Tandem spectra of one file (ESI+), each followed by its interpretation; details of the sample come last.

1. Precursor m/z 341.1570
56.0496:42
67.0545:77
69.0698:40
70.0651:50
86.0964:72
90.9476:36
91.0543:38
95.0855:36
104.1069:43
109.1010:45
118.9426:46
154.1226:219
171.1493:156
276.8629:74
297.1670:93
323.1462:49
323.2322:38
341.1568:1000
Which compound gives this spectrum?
Precursor loses H2O to 323.1462, CO2 to 297.1670. Low-mass fragments fit 171.1493 C9H19N2O+, 154.1226 C9H16NO+, 86.0964 C5H12N+, 70.0651 C4H8N+, 67.0545 C5H7+. Commonly read as 70.0651 (proline immonium), though other structures fit. Candidate ion formulas, none certain: C13H21N6O5+ (score 0.66, explains 78%). If right, neutral C13H20N6O5, [M+H]+. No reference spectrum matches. tR 144 s.

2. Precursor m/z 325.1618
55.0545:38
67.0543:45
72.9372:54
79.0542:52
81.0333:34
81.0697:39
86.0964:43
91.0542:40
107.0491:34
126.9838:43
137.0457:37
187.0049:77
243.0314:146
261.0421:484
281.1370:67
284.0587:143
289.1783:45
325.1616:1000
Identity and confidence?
Ion formula probably C15H26NaO6+. This spectrum alone may not be enough to confirm it. tR 144 s.

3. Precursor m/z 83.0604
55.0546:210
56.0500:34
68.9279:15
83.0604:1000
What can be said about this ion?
Precursor loses HCN to 56.0500. Likely formula C4H6N2 ([M+H]+, ion C4H7N2+). tR 144 s.

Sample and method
Mass spectrometer: Q Exactive
Preparation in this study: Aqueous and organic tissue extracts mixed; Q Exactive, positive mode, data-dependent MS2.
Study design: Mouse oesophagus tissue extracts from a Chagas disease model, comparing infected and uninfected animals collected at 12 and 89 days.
Method: Q Exactive, positive mode, ddMS2
Run type: pooled QC
Study: Mice GIMap Oesophagus Positive
MassIVE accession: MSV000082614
